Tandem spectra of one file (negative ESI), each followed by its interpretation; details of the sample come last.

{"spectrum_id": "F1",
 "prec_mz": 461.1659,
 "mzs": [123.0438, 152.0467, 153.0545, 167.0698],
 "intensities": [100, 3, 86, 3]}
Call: C20H29O12-; most likely C20H30O12 as [M-H]-. No structure assigned.

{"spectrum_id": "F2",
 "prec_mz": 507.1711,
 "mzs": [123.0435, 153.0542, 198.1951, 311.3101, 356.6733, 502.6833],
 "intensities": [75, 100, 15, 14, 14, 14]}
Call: Ion formula C21H31O14-; adduct and structure open. Another ion of the same compound would help confirm this. Some main peaks are unassigned, so the spectrum may be mixed.

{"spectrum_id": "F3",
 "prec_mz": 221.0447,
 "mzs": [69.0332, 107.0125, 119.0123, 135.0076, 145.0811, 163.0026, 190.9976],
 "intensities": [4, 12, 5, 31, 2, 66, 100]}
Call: Tentatively Isofraxidin, COc1cc2ccc(=O)oc2c(OC)c1O or a related isomer (C11H10O5, [M-H]-).

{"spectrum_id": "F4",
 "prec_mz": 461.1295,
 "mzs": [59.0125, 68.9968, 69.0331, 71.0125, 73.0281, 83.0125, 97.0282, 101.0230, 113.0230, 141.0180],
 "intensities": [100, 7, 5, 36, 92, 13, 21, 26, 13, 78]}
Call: Ion formula probably C19H25O13-.

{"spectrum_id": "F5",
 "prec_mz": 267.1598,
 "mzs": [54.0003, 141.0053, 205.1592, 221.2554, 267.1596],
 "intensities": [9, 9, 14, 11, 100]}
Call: Ion formula probably C15H23O4-.

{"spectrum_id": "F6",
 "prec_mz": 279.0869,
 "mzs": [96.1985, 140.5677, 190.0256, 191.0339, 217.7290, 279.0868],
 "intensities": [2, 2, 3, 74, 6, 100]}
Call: C14H15O6-; most likely C14H16O6 as [M-H]-. No structure assigned.

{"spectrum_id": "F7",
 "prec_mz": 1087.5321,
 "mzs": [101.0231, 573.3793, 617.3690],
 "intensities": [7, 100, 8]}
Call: Ion formula probably C53H83O23-. Some main peaks are unassigned, so the spectrum may be mixed.

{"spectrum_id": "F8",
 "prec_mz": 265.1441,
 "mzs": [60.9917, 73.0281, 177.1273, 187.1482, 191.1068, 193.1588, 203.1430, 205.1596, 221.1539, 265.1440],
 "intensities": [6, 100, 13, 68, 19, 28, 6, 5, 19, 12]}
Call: Ion formula C15H21O4-; adduct and structure open.

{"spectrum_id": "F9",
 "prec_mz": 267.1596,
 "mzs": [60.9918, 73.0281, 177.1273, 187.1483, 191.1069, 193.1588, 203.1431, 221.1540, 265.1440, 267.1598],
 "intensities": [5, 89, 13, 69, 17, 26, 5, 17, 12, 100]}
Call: Ion formula C15H23O4-; adduct and structure open.
Peak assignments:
  187.1483 = C14H19- (loss of CH4O4)
  191.1069 = C12H15O2- (loss of C3H8O2)
  193.1588 = C13H21O- (loss of C2H2O3)
  221.1540 = C14H21O2- (loss of CH2O2)
  267.1598 = C15H23O4- (precursor)

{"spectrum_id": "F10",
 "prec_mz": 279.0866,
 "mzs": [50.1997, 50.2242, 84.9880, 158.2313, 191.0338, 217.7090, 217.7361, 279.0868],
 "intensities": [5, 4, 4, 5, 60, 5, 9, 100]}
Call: Ion formula C14H15O6-; adduct and structure open. This scan alone may not settle the call.

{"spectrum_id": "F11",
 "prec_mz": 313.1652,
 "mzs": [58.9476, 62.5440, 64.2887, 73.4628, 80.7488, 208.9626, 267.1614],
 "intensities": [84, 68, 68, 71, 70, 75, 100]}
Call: Ion formula probably C16H25O6-. Some main peaks are unassigned, so the spectrum may be mixed.

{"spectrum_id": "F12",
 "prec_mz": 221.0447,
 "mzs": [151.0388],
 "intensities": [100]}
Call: Ion formula C11H9O5-; adduct and structure open. This scan alone may not settle the call.

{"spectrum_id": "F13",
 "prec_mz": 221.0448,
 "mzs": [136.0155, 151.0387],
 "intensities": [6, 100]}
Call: Ion formula C11H9O5-; adduct and structure open. This scan alone may not settle the call.

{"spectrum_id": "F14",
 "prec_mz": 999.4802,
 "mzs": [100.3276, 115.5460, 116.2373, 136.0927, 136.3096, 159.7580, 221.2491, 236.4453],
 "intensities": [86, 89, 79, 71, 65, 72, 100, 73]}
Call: Ion formula C49H75O21-; adduct and structure open. This scan alone may not settle the call. Some main peaks are unassigned, so the spectrum may be mixed.

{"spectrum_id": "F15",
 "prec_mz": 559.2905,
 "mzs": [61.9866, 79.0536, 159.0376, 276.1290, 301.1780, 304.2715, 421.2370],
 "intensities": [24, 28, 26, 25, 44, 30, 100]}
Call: Ion formula probably C31H43O9-. Another ion of the same compound would help confirm this.
